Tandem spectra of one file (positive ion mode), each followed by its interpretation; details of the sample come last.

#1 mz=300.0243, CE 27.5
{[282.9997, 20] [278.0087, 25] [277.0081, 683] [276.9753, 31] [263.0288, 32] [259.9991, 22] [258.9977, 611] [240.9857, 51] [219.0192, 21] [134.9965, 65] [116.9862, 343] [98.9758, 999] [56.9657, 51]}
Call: Likely calcium adduct ion: CaC6H14NO10+.

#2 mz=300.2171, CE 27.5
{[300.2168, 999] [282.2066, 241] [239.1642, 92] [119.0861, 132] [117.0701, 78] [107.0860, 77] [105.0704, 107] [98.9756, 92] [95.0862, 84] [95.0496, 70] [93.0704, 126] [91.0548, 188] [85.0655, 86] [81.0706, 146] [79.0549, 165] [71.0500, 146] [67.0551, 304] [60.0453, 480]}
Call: Ion C16H30NO4+, likely [M+H]+ of C16H29NO4; structure open.
Peak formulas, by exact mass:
- 300.2168 C16H30NO4+ precursor
- 282.2066 C16H28NO3+ (H2O lost)
- 239.1642 C14H23O3+ (C2H7NO lost)
- 119.0861 C9H11+
- 117.0701 C9H9+
- 107.0860 C8H11+
- 105.0704 C8H9+
- 95.0862 C7H11+
- 95.0496 C6H7O+
- 93.0704 C7H9+
- 91.0548 C7H7+
- 85.0655 C5H9O+
- 81.0706 C6H9+
- 79.0549 C6H7+
- 71.0500 C4H7O+
- 67.0551 C5H7+
- 60.0453 C2H6NO+

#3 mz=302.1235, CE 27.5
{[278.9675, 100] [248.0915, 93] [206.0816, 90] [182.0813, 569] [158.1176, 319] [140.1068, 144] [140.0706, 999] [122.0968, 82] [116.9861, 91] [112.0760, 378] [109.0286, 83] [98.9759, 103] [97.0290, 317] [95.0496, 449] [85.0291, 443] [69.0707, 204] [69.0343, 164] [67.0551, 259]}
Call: Ion C13H20NO7+, likely [M+H]+ of C13H19NO7; structure open.
Candidates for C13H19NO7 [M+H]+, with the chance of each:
- 0.39 CCC1=C(C)C(=O)N(C2OC(CO)C(O)C(O)C2O)C1=O
- 0.61 none of these
Peak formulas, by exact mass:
- 248.0915 C13H14NO4+ (3 H2O lost)
- 206.0816 C11H12NO3+ (C2H8O4 lost)
- 182.0813 C9H12NO3+
- 158.1176 C8H16NO2+
- 140.1068 C8H14NO+
- 140.0706 C7H10NO2+
- 122.0968 C8H12N+
- 112.0760 C6H10NO+
- 109.0286 C6H5O2+
- 97.0290 C5H5O2+
- 95.0496 C6H7O+
- 85.0291 C4H5O2+
- 69.0707 C5H9+
- 69.0343 C4H5O+
- 67.0551 C5H7+

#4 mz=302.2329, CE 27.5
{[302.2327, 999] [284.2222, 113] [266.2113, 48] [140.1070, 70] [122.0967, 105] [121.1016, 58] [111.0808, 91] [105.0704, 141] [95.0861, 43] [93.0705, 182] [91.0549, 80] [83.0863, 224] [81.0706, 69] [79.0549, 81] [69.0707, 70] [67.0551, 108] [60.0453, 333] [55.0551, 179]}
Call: Ion C16H32NO4+, likely [M+H]+ of C16H31NO4; structure open.
Peak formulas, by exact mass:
- 302.2327 C16H32NO4+ precursor
- 284.2222 C16H30NO3+ (H2O lost)
- 266.2113 C16H28NO2+ (2 H2O lost)
- 140.1070 C8H14NO+
- 122.0967 C8H12N+
- 121.1016 C9H13+
- 111.0808 C7H11O+
- 105.0704 C8H9+
- 95.0861 C7H11+
- 93.0705 C7H9+
- 91.0549 C7H7+
- 83.0863 C6H11+
- 81.0706 C6H9+
- 79.0549 C6H7+
- 69.0707 C5H9+
- 67.0551 C5H7+
- 60.0453 C2H6NO+
- 55.0551 C4H7+

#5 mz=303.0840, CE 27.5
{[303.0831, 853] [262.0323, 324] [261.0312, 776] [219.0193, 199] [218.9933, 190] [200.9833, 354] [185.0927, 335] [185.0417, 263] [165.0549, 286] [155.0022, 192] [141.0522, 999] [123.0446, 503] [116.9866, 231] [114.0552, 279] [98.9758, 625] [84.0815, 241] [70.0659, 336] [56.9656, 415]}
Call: By mass alone: 123.0446 C7H7O2+, 114.0552 C5H8NO2+.

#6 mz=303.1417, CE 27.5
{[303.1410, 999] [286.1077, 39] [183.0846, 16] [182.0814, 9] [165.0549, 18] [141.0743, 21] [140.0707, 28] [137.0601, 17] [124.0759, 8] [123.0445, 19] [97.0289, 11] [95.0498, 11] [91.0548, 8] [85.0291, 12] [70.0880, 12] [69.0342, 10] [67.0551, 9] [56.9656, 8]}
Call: By mass alone: 140.0707 C7H10NO2+, 137.0601 C8H9O2+, 124.0759 C7H10NO+, 123.0445 C7H7O2+, 97.0289 C5H5O2+, 95.0498 C6H7O+, 91.0548 C7H7+.

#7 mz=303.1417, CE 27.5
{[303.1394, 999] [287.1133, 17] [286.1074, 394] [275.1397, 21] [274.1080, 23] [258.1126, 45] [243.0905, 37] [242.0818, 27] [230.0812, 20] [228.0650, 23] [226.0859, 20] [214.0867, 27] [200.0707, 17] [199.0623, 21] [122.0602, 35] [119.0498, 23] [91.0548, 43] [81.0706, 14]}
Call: By mass alone: 122.0602 C7H8NO+, 91.0548 C7H7+.

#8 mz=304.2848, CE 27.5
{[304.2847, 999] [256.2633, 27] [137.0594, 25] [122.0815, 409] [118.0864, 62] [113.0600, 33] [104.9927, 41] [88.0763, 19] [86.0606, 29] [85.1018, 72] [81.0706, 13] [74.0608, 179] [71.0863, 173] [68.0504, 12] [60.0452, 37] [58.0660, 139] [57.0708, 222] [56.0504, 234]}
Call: Tentatively N,N-bis(2-hydroxyethyl)tridecan-1-amine oxide, CCCCCCCCCCCCC[N+]([O-])(CCO)CCO or a related isomer (C17H37NO3, [M+H]+).
Candidates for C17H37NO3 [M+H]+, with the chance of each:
- 0.50 N,N-bis(2-hydroxyethyl)tridecan-1-amine oxide, CCCCCCCCCCCCC[N+]([O-])(CCO)CCO
- 0.03 CCCCCCCCCCCC(C)[N+]([O-])(CCO)CCO (in silico)
- 0.47 none of these
Peak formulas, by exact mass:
- 304.2847 C17H38NO3+ precursor
- 256.2633 C16H34NO+ (CH4O2 lost)
- 122.0815 C4H12NO3+
- 118.0864 C5H12NO2+
- 113.0600 C6H9O2+
- 88.0763 C4H10NO+
- 86.0606 C4H8NO+
- 85.1018 C6H13+
- 74.0608 C3H8NO+
- 71.0863 C5H11+
- 60.0452 C2H6NO+
- 58.0660 C3H8N+
- 57.0708 C4H9+
- 56.0504 C3H6N+

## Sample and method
Organism listed for the study: Sagittaria trifolia
Mass spectrometer: Q Exactive
Title: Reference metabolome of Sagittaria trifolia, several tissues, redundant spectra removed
